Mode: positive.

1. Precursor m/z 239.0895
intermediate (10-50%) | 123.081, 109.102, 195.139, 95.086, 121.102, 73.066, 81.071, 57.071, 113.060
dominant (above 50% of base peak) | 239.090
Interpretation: Likely formula C10H16O5 ([M+Na]+, ion C10H16NaO5+). Elutes at 960 s.
Peak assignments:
- 239.090: precursor
- 123.081: C8H11O+ (C2H5NaO4 lost)
- 121.102: C9H13+ (CH3NaO5 lost)
- 113.060: C6H9O2+ (C4H7NaO3 lost)
- 109.102: C8H13+ (C2H3NaO5 lost)
- 95.086: C7H11+ (C3H5NaO5 lost)
- 81.071: C6H9+ (C4H7NaO5 lost)
- 73.066: C4H9O+ (C6H7NaO4 lost)
- 57.071: C4H9+ (C6H7NaO5 lost)

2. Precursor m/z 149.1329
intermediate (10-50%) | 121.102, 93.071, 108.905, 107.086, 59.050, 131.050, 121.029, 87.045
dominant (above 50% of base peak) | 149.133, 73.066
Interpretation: The ion is C11H17+. Elutes at 957 s.

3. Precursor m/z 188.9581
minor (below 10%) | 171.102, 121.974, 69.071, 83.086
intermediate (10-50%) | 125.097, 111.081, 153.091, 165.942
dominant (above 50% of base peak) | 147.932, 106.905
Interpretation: Likely inorganic or metal-containing ion. A better scan would help confirm this. Elutes at 958 s.

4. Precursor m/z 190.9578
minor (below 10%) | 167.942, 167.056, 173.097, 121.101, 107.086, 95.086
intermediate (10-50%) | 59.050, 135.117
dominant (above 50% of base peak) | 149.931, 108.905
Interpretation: Unassigned. Elutes at 959 s.

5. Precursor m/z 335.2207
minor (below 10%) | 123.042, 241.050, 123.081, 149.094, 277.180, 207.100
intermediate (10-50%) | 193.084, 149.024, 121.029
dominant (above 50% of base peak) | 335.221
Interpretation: Likely formula C18H32O4 ([M+Na]+, ion C18H32NaO4+). Elutes at 963 s.
Peak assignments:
- 335.221: precursor
- 207.100: C10H16NaO3+ (C8H16O lost)
- 193.084: C9H14NaO3+ (C9H18O lost)
- 149.094: C8H14NaO+ (C10H18O3 lost)
- 123.081: C8H11O+
- 123.042: C5H8NaO2+
- 121.029: C7H5O2+

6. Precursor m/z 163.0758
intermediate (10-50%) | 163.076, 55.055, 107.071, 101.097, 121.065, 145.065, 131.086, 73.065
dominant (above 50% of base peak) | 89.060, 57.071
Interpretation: The ion is C10H11O2+. Elutes at 959 s.

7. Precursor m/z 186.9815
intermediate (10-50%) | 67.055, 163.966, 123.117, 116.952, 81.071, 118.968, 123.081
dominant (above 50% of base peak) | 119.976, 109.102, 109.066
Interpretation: Unknown. Elutes at 959 s.

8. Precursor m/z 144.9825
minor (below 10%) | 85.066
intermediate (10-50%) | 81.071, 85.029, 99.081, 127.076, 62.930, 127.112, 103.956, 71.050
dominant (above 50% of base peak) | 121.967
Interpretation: Unknown. Elutes at 960 s.

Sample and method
Source given for the study: C57BL/6
Instrument: Q-Exactive
Study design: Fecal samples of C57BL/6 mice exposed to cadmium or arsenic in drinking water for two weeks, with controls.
Method: nanoLC Q-Exactive positive DDA
Title: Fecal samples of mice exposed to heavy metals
